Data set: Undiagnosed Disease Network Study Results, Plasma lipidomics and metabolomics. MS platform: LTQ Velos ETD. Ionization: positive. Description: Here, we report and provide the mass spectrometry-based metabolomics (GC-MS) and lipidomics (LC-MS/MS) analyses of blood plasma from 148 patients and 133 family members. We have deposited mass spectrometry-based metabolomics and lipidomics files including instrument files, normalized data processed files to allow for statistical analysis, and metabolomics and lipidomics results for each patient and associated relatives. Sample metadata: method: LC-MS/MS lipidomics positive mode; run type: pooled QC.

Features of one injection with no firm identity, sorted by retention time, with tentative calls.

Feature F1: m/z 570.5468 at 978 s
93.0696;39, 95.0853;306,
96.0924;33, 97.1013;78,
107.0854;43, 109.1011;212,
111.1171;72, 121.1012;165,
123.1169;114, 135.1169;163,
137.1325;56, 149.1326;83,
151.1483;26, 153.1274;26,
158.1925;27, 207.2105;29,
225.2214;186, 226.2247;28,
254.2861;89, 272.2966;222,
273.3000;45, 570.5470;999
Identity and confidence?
Low-mass fragments fit 121.1012 C9H13+, 109.1011 C8H13+, 95.0853 C7H11+. No confident formula. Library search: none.

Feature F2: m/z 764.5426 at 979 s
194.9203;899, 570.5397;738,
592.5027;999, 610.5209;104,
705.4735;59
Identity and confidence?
Tentative composition C40H79NO10P+. A better scan would help confirm this.

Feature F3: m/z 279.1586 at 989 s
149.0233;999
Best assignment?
Ion C16H23O4+, likely [M+H]+ of C16H22O4; structure open.
Chance of each structure for C16H22O4 [M+H]+: Diisobutyl phthalate, CC(C)COC(=O)c1ccccc1C(=O)OCC(C)C: 0.29 | Dibutyl phthalate, CCCCOC(=O)c1ccccc1C(=O)OCCCC: 0.07 | Octyl hydrogen phthalate, CCCCCCCCOC(=O)c1ccccc1C(=O)O: 0.05 | something else: 0.59

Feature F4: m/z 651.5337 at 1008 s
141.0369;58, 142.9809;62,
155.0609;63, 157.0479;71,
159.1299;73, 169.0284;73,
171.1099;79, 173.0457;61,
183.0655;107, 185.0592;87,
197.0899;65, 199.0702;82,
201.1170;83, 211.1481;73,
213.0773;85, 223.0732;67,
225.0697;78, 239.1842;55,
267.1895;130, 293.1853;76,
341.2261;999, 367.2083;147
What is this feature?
Ion C43H71O4+, likely [M+H-H2O]+ of C43H72O5; structure open. Class: Glycerolipids. A better scan would help confirm this.

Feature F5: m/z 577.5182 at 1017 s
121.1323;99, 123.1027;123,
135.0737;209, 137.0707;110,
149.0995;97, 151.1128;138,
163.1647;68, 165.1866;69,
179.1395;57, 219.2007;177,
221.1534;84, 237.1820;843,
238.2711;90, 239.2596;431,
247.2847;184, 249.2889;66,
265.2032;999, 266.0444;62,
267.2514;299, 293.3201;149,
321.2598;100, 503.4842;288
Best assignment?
The ion is C37H69O4+. A better scan would help confirm this.

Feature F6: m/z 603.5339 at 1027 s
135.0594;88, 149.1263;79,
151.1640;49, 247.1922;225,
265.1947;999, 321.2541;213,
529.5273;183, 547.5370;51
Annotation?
Tentative composition C39H71O4+. A better scan would help confirm this.

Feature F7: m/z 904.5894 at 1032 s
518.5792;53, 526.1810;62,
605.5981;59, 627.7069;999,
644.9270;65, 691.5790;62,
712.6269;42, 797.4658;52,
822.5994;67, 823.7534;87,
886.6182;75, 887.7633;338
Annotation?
Fragments: 712.6269 C46H82NO4+, 691.5790 C43H80O4P+. Tentative composition C47H87NO13P+. Some main peaks are unassigned, so the spectrum may be mixed.

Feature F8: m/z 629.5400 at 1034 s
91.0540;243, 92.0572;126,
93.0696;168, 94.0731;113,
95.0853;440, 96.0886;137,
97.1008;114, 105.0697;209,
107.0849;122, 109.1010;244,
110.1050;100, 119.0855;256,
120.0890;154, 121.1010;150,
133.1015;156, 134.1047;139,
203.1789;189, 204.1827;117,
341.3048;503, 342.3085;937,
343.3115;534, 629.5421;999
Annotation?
Tentative composition C41H71O4+. What was isolated is the M+2 isotope of that ion.

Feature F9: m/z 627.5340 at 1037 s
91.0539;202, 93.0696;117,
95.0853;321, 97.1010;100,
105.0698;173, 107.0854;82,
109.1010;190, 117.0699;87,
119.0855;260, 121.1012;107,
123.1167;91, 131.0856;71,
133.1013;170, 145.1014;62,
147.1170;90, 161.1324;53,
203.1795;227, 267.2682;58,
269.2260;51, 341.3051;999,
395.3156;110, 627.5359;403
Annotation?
Fragments: 341.3051 C21H41O3+, 95.0853 C7H11+. Tentative composition C41H71O4+.

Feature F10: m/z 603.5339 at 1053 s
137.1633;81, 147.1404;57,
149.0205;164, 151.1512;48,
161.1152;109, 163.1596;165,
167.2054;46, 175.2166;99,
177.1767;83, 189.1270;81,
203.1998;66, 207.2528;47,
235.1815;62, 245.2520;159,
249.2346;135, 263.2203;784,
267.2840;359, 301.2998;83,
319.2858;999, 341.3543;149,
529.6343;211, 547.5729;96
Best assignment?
Peaks explained: 319.2858 C18H39O4+, 189.1270 C13H17O+. Tentative composition C39H71O4+.

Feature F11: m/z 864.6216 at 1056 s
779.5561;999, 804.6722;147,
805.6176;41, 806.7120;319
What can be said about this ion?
Tentative composition C46H90NO11S+. A better scan would help confirm this.

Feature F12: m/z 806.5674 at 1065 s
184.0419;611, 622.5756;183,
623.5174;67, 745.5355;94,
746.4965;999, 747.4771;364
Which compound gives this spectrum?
Tentative composition C46H81NO8P+. A better scan would help confirm this.

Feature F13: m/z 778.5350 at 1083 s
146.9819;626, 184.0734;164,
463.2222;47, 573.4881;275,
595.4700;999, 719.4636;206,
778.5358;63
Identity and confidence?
Mass differences fit C3H9N to 719.4636. Main product ions: 719.4636 C39H69NaO8P+, 146.9819 C2H5NaO4P+. Tentative composition C42H78NNaO8P+. Class: Glycerophospholipids.

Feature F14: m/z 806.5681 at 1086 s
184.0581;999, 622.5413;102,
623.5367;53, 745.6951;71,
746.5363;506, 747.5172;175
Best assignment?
Tentative composition C46H81NO8P+. A better scan would help confirm this.

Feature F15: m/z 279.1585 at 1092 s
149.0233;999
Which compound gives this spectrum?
Ion C16H23O4+, likely [M+H]+ of C16H22O4; structure open. Class: Benzene and substituted derivatives.
Chance of each structure for C16H22O4 [M+H]+: Diisobutyl phthalate, CC(C)COC(=O)c1ccccc1C(=O)OCC(C)C: 0.29 | Dibutyl phthalate, CCCCOC(=O)c1ccccc1C(=O)OCCCC: 0.08 | Octyl hydrogen phthalate, CCCCCCCCOC(=O)c1ccccc1C(=O)O: 0.07 | MEHP, CCCCC(CC)COC(=O)c1ccccc1C(=O)O: 0.06 | something else: 0.50

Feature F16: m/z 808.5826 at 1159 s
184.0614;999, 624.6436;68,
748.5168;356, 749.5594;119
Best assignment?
Tentative composition C46H83NO8P+. A better scan would help confirm this.

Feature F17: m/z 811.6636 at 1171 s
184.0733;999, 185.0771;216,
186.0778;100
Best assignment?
Tentatively the lipid SM 42:3;O2 (C47H91N2O6P, [M+H]+).

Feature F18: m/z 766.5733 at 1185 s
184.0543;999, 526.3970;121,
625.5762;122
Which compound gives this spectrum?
The ion is C44H81NO7P+. A better scan would help confirm this. Some main peaks are unassigned, so the spectrum may be mixed.

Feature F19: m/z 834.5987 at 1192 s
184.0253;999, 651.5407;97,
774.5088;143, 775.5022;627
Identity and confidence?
Tentative composition C48H85NO8P+. A better scan would help confirm this.

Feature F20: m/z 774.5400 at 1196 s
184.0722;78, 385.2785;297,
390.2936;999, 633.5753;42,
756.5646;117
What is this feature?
Tentative composition C45H77NO7P+. A better scan would help confirm this.

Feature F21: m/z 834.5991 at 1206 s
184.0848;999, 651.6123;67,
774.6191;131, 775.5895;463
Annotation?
Tentative composition C48H85NO8P+.

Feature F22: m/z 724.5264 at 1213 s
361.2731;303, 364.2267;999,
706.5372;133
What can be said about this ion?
Tentative composition C41H75NO7P+. A better scan would help confirm this.
